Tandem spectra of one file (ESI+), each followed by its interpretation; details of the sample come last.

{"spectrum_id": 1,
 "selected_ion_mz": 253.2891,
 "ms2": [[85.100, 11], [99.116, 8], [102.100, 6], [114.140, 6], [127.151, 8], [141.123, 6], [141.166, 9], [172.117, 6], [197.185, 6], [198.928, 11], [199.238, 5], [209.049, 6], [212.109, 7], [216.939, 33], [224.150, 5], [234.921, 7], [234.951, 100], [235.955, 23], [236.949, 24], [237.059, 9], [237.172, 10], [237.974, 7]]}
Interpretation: By mass alone: 99.116 C7H15+, 85.100 C6H13+. RT 103 s.

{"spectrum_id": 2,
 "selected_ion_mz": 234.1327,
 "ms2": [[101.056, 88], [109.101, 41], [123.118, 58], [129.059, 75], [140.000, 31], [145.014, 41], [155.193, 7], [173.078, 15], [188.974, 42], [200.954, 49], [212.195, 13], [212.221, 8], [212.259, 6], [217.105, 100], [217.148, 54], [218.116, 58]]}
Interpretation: Tentatively Lactone G (AA-DEG), O=C1CCCCC(=O)OCCOCCO1 (C10H16O5, [M+NH4]+). Much of the strong signal is not assigned to this ion. RT 106 s.

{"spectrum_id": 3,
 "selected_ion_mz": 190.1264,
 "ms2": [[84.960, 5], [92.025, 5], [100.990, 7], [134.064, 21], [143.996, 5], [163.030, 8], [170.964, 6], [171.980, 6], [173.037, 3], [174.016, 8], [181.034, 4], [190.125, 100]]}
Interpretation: Ion formula probably C9H20NOS+. RT 119 s.

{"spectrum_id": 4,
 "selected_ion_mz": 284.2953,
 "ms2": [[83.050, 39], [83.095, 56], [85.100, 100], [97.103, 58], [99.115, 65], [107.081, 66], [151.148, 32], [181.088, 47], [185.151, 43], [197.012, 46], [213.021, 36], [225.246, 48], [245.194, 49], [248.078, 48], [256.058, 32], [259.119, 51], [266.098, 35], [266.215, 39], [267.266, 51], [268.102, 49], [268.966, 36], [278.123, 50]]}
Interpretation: Composition C18H38NO+; not identified further. Much of the strong signal is not assigned to this ion. RT 120 s.

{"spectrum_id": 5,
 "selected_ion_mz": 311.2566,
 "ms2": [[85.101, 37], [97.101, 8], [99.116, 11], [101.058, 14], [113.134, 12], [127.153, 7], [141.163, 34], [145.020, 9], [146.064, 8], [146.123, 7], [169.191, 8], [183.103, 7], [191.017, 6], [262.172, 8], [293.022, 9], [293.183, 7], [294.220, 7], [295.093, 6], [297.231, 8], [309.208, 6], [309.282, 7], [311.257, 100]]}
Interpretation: By mass alone: 141.163 C10H21+, 113.134 C8H17+, 99.116 C7H15+, 97.101 C7H13+, 85.101 C6H13+. RT 126 s.

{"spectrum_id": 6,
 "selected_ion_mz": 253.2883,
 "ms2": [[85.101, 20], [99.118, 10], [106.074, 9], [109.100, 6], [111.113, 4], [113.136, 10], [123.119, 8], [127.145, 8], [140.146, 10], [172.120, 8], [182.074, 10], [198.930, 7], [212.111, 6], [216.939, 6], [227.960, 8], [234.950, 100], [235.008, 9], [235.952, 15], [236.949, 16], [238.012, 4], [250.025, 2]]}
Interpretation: By mass alone: 99.118 C7H15+, 85.101 C6H13+. RT 137 s.

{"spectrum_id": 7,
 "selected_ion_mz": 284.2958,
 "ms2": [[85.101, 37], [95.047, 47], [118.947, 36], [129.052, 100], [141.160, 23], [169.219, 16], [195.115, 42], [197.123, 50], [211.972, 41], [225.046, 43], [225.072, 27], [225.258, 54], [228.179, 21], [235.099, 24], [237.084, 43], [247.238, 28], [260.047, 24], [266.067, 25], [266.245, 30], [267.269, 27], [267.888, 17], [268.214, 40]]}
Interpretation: Ion formula probably C18H38NO+. Much of the strong signal is not assigned to this ion. RT 142 s.

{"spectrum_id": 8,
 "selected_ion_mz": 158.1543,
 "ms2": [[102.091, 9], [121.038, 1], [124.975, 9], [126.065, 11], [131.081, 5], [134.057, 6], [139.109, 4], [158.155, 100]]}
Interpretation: Ion formula probably C9H20NO+. This scan alone may not settle the call. RT 155 s.

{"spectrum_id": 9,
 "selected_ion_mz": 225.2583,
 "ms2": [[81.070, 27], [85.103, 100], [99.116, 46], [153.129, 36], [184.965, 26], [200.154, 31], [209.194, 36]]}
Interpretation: Ion formula probably C16H33+. Much of the strong signal is not assigned to this ion. RT 158 s.

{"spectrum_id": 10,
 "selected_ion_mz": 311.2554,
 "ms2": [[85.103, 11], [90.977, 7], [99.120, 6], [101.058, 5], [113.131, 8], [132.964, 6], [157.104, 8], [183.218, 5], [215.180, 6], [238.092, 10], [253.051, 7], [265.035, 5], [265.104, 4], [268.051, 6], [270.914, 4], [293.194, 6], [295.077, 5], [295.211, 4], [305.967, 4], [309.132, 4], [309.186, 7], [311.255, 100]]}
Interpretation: By mass alone: 113.131 C8H17+, 85.103 C6H13+. RT 168 s.

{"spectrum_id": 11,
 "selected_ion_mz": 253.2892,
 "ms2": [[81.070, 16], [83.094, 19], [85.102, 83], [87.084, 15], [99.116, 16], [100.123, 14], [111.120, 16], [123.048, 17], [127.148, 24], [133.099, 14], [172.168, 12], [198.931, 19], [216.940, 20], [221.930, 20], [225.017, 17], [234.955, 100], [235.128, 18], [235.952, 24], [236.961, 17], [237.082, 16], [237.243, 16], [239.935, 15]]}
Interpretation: Ion formula probably C18H37+. Much of the strong signal is not assigned to this ion. RT 171 s.

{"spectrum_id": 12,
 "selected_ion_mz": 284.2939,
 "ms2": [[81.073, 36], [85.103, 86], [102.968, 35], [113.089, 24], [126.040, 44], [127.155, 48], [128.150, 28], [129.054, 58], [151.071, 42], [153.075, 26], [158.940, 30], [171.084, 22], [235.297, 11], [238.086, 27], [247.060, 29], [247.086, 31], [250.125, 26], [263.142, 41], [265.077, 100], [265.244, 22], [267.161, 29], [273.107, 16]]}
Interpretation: Ion formula probably C18H38NO+. This scan alone may not settle the call. Much of the strong signal is not assigned to this ion. RT 189 s.

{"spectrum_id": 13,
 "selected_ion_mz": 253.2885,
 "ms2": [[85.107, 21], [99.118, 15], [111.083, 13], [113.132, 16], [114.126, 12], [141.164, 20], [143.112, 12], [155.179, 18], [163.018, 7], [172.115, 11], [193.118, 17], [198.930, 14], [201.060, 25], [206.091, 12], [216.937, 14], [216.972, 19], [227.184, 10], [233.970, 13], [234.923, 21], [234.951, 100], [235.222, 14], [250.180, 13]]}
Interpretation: By mass alone: 155.179 C11H23+, 141.164 C10H21+, 113.132 C8H17+, 99.118 C7H15+. RT 211 s.

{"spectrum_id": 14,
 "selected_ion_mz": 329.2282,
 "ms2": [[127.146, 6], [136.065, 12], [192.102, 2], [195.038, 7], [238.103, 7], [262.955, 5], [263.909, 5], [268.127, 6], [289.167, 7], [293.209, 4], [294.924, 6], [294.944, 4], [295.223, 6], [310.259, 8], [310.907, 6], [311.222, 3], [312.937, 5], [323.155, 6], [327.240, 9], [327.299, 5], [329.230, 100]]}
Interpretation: Precursor loses 2 H2O to 293.209. By mass alone: 127.146 C9H19+. RT 211 s.

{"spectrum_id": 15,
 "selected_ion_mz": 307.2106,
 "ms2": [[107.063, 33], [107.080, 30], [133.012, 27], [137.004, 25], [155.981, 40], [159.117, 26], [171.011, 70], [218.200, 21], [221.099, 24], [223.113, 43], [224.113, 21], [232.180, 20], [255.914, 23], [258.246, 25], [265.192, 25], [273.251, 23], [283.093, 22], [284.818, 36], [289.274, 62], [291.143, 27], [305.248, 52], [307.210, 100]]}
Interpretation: Precursor loses C2H5NO2 to 232.180. By mass alone: 107.080 C3H11N2O2+. RT 216 s.

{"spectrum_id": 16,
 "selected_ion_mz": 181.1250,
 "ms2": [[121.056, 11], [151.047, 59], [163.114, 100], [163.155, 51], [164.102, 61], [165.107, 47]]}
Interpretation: Precursor loses H2O to 163.114. RT 229 s.

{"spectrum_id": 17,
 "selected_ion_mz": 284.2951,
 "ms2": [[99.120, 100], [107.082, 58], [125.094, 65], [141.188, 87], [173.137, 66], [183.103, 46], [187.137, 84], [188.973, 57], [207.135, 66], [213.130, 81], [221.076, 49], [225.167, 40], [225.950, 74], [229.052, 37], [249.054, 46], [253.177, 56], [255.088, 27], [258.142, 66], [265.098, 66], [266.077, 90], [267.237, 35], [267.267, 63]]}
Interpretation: Ion formula probably C18H38NO+. Much of the strong signal is not assigned to this ion. RT 240 s.

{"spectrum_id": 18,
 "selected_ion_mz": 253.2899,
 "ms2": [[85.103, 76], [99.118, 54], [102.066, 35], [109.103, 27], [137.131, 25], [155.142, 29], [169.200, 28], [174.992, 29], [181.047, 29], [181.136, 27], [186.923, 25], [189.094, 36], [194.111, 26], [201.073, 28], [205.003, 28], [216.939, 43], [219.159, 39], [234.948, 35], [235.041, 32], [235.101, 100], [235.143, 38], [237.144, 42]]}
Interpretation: By mass alone: 99.118 C7H15+, 85.103 C6H13+. RT 240 s.

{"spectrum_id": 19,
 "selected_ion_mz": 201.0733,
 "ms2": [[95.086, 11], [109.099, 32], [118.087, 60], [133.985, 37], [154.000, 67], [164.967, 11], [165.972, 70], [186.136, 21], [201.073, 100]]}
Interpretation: Unassigned. RT 241 s.

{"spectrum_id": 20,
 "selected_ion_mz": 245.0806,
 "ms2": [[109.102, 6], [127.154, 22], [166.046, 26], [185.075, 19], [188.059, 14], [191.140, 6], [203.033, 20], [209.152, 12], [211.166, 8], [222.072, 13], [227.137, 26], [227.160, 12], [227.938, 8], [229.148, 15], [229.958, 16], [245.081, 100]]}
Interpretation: Precursor loses C3H6 to 203.033. By mass alone: 109.102 C8H13+. RT 255 s.

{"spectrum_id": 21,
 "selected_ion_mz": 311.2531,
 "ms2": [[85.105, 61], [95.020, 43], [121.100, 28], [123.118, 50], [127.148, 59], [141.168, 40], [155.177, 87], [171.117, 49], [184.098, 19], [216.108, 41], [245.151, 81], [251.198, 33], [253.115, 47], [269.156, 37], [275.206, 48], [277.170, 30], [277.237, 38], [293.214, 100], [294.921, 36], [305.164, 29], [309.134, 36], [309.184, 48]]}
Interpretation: By mass alone: 127.148 C9H19+, 123.118 C9H15+. RT 270 s.

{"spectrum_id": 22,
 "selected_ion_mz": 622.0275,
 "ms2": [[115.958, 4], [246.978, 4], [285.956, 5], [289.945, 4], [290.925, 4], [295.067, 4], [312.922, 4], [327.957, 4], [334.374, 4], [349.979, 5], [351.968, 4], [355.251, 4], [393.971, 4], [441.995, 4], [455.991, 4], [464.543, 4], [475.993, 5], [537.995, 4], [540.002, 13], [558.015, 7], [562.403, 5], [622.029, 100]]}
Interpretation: Precursor loses CH2O2 + H2O to 558.015. RT 287 s.

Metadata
Mass spectrometer: maXis
Run type: blank
Method: C18 reverse phase, ESI positive, maXis
Dataset: Shiseido skin samples
